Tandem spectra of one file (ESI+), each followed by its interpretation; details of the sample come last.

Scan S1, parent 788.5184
67.0549 27 [C5H7+]
81.0706 48 [C6H9+]
83.0863 28 [C6H11+]
95.0863 41 [C7H11+]
120.9666 46
164.0091 50 [C2H8NNaO4P+]
184.0739 35
603.5356 100
604.5359 35
647.5020 36 [C41H68NaO4+]
Best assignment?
Best ion formula, uncertain: C43H76NNaO8P+. Another ion of the same compound would help confirm this. The spectrum may be mixed. It comes off at 33.8 min. Collision energy 30.

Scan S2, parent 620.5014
82.9061 8
109.8501 10
207.1474 8
238.2538 39 [C16H32N+]
252.2688 100 [C17H34N+]
253.2726 14
270.2782 16
299.2622 10
336.2293 13
350.2469 26 [C17H37NO4P+]
Best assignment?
Likely the lipid CerP 34:0;O2 (C34H70NO6P, [M+H]+). It comes off at 33.8 min. Collision energy 30.

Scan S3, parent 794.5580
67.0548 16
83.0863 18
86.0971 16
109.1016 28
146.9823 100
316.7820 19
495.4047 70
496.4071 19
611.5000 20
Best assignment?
Unassigned. It comes off at 33.8 min. Collision energy 30.

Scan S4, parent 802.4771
194.9969 9
201.9640 16
272.2005 12
315.3529 10
323.1985 10
369.8078 11
446.9622 9
520.2224 11 [C23H41KNNaO6P+]
522.2360 30 [C23H43KNNaO6P+]
802.4774 100 [C41H75KNNaO8P+ precursor]
What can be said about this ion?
Best ion formula, uncertain: C41H75KNNaO8P+. Another ion of the same compound would help confirm this. It comes off at 33.9 min. Collision energy 30.

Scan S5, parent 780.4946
136.9406 20
161.9723 7 [C2H6KNO3P+]
179.9828 100 [C2H8KNO4P+]
601.5200 6 [C39H69O4+]
737.4500 7
780.4933 7 [C41H76KNO8P+ precursor]
Annotation?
Likely the lipid PE 36:3 (C41H76NO8P, [M+K]+). Another ion of the same compound would help confirm this. It comes off at 34.0 min. Collision energy 30.

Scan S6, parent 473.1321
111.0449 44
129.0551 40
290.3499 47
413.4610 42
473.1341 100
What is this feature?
Ion formula C21H26KN2O8+; adduct and structure open. Another ion of the same compound would help confirm this. It comes off at 34.0 min. Collision energy 30.

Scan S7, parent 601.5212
67.0551 81 [C5H7+]
69.0705 41 [C5H9+]
81.0707 89 [C6H9+]
83.0864 36 [C6H11+]
93.0707 40 [C7H9+]
95.0861 100 [C7H11+]
109.1021 62 [C8H13+]
121.1019 50 [C9H13+]
135.1171 39 [C10H15+]
412.6736 47
Best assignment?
Likely formula C39H70O5 ([M+H-H2O]+, ion C39H69O4+). It comes off at 34.0 min. Collision energy 30.

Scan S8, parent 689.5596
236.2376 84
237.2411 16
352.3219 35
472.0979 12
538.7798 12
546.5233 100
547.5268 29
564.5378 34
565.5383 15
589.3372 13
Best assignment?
Best ion formula, uncertain: C38H78N2O6P+. It comes off at 34.1 min. Collision energy 30.

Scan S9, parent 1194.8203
163.1123 21 [C11H15O+]
219.1748 81 [C15H23O+]
415.1758 17 [C23H27O7+]
563.2291 100
564.2294 23
619.2938 52
675.3537 53 [C40H51O9+]
731.4174 51 [C44H59O9+]
732.4197 21
787.4736 16
Which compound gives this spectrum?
Best ion formula, uncertain: C73H112NO12+. It comes off at 34.1 min. Collision energy 30.

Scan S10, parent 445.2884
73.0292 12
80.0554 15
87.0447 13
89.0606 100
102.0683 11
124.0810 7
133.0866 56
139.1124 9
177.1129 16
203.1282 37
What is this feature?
Unknown. It comes off at 34.1 min. Collision energy 30.

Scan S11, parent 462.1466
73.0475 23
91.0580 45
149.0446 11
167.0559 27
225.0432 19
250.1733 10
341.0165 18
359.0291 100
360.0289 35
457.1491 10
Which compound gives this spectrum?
Reads as siloxane background ion. It comes off at 34.1 min. Collision energy 30.

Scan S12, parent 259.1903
57.0707 20 [C4H9+]
101.0602 56 [C5H9O2+]
111.0446 65 [C6H7O2+]
113.0603 12 [C6H9O2+]
122.9247 19
129.0551 100 [C6H9O3+]
135.0336 11
147.0658 63 [C6H11O4+]
174.9852 43
185.1178 13 [C10H17O3+]
What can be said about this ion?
[M+H]+ of C14H26O4; best candidate, uncertain: dibutyladipate, CCCCOC(=O)CCCCC(=O)OCCCC. It comes off at 34.2 min. Collision energy 30.
Structure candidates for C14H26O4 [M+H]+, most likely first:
  0.55 dibutyladipate, CCCCOC(=O)CCCCC(=O)OCCCC
  0.19 Diisobutyl adipate, CC(C)COC(=O)CCCCC(=O)OCC(C)C
  0.26 not listed

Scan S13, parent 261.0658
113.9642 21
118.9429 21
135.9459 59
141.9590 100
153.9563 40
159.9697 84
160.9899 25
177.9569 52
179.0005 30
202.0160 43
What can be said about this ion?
Reads as iron adduct ion (FeC9H19NO4+). It comes off at 34.2 min. Collision energy 30.

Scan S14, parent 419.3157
57.0707 33 [C4H9+]
71.0865 79 [C5H11+]
85.1018 37 [C6H13+]
87.9705 9
149.0239 100 [C8H5O3+]
201.9039 10
351.8569 10
Best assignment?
Likely formula C26H42O4 ([M+H]+, ion C26H43O4+). It comes off at 34.2 min. Collision energy 30.
Structure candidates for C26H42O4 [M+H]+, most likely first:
  0.30 Diisononyl phthalate, CC(C)CCCCCCOC(=O)c1ccccc1C(=O)OCCCCCCC(C)C
  0.05 Bis(3,5,5-trimethylhexyl) phthalate, CC(CCOC(=O)c1ccccc1C(=O)OCCC(C)CC(C)(C)C)CC(C)(C)C
  0.03 bis(2,4-dimethylheptyl) benzene-1,2-dicarboxylate, CCCC(C)CC(C)COC(=O)c1ccccc1C(=O)OCC(C)CC(C)CCC
  0.62 not listed

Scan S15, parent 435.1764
57.0345 41 [C3H5O+]
75.0448 88 [C3H7O2+]
93.0555 100 [C3H9O3+]
99.1140 16
106.0657 33 [C7H8N+]
132.0449 56 [C8H6NO+]
180.8873 18
214.2202 20
225.0398 16 [C10H9O6+]
254.1054 16 [C15H14N2O2+•]
Annotation?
Best ion formula, uncertain: C21H27N2O8+. It comes off at 34.2 min. Collision energy 30.
Structure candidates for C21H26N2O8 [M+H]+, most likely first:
  0.18 O=C(Nc1ccc(Cc2ccc(NC(=O)OCC(O)CO)cc2)cc1)OCC(O)CO (in silico)
  0.82 not listed

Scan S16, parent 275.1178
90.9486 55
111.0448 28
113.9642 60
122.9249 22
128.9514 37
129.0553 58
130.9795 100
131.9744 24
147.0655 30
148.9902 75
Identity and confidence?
Reads as iron adduct ion (FeC11H25NO3+). It comes off at 34.2 min. Collision energy 30.

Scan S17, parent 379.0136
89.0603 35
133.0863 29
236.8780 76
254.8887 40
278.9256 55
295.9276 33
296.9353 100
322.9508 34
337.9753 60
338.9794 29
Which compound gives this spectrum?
Reads as inorganic or metal-containing ion. It comes off at 34.2 min. Collision energy 30.

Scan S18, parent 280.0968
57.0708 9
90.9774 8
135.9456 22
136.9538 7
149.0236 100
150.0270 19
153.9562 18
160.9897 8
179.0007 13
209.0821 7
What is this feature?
Formula candidates: C17H14NO3+ 0.49. It comes off at 34.3 min. Collision energy 30.

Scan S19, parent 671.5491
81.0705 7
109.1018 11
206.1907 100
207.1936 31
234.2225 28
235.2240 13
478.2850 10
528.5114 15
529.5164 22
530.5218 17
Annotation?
Unknown. It comes off at 34.3 min. Collision energy 30.

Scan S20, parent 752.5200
86.0972 34 [C5H12N+]
120.9666 43
146.9821 36 [C2H5NaO4P+]
164.0088 100 [C2H8NNaO4P+]
570.5238 97 [C36H69NNaO2+]
589.5231 29
611.4993 28
672.0184 19
743.1910 23
749.8664 21
What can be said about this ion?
Best ion formula, uncertain: C40H76NNaO8P+. It comes off at 34.4 min. Collision energy 30.

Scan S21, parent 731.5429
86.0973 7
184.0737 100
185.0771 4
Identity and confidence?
Best ion formula, uncertain: C40H77NO8P+. The spectrum may be mixed. It comes off at 34.4 min. Collision energy 30.

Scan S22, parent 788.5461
67.0547 26 [C5H7+]
69.0705 33 [C5H9+]
81.0708 42 [C6H9+]
95.0859 30 [C7H11+]
135.1172 31 [C10H15+]
317.7422 21
337.6788 24
603.5300 100
604.5360 58
667.8173 28
Annotation?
Ion formula C42H79NO10P+; adduct and structure open. This scan alone may not settle the call. It comes off at 34.5 min. Collision energy 30.

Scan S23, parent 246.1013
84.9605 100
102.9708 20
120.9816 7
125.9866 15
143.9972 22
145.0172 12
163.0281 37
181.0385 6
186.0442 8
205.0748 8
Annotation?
Reads as calcium adduct ion (CaC9H20NO4+). It comes off at 34.5 min. Collision energy 30.

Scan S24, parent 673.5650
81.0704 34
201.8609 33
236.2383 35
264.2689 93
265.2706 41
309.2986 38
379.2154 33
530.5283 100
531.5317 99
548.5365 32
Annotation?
No confident match or formula. It comes off at 34.5 min. Collision energy 30.

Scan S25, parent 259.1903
57.0708 24 [C4H9+]
101.0604 50 [C5H9O2+]
111.0447 60 [C6H7O2+]
122.9248 26
129.0549 100 [C6H9O3+]
135.0335 16
147.0656 67 [C6H11O4+]
171.1023 15 [C9H15O3+]
174.9852 36
185.1179 14 [C10H17O3+]
What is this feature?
[M+H]+ of C14H26O4; best candidate, uncertain: dibutyladipate, CCCCOC(=O)CCCCC(=O)OCCCC. It comes off at 34.5 min. Collision energy 30.
Structure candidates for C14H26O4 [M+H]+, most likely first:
  0.55 dibutyladipate, CCCCOC(=O)CCCCC(=O)OCCCC
  0.19 Diisobutyl adipate, CC(C)COC(=O)CCCCC(=O)OCC(C)C
  0.26 not listed

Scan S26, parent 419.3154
57.0708 33 [C4H9+]
71.0864 72 [C5H11+]
73.8784 8
85.1019 50 [C6H13+]
90.9772 10
92.9326 9
149.0234 100 [C8H5O3+]
What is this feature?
Likely formula C26H42O4 ([M+H]+, ion C26H43O4+). Likely class: Benzene and substituted derivatives. It comes off at 34.5 min. Collision energy 30.
Structure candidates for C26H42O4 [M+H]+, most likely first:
  0.30 Diisononyl phthalate, CC(C)CCCCCCOC(=O)c1ccccc1C(=O)OCCCCCCC(C)C
  0.05 Bis(3,5,5-trimethylhexyl) phthalate, CC(CCOC(=O)c1ccccc1C(=O)OCCC(C)CC(C)(C)C)CC(C)(C)C
  0.03 bis(2,4-dimethylheptyl) benzene-1,2-dicarboxylate, CCCC(C)CC(C)COC(=O)c1ccccc1C(=O)OCC(C)CC(C)CCC
  0.62 not listed

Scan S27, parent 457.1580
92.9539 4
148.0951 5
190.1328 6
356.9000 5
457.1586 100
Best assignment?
Ion formula C21H26N2NaO8+; adduct and structure open. Another ion of the same compound would help confirm this. It comes off at 34.6 min. Collision energy 30.

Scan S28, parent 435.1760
57.0345 48 [C3H5O+]
66.0801 18
75.0449 74 [C3H7O2+]
93.0555 100 [C3H9O3+]
100.0404 19 [C4H6NO2+]
106.0657 28 [C7H8N+]
132.0446 82 [C8H6NO+]
149.0235 23 [C8H5O3+]
150.0560 32 [C8H8NO2+]
376.2766 27
Identity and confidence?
Best ion formula, uncertain: C21H27N2O8+. It comes off at 34.6 min. Collision energy 30.
Structure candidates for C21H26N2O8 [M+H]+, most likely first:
  0.18 O=C(Nc1ccc(Cc2ccc(NC(=O)OCC(O)CO)cc2)cc1)OCC(O)CO (in silico)
  0.82 not listed

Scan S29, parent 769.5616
86.0972 27 [C5H12N+]
95.0227 7
97.1016 6 [C7H13+]
142.0051 7
162.9560 28 [C2H5KO4P+]
184.0738 100
639.6337 8
Annotation?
Likely the lipid SM 36:1;O2 (C41H83N2O6P, [M+K]+). Another ion of the same compound would help confirm this. It comes off at 34.6 min. Collision energy 30.

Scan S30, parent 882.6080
71.0863 22 [C5H11+]
81.0704 20 [C6H9+]
83.0863 16 [C6H11+]
95.0863 29 [C7H11+]
97.1017 17 [C7H13+]
104.1077 16
109.1018 14 [C8H13+]
305.9796 25
605.5503 100
606.5535 35
What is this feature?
Best ion formula, uncertain: C45H89NO13P+. Likely class: Glycerophospholipids. It comes off at 34.6 min. Collision energy 30.

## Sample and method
Organism listed for the study: Reticulitermes speratus
MS platform: Q Exactive
Sample: organism: Reticulitermes speratus; tissue: Soldier midgut content; isolate: SMC_MT552
Accession: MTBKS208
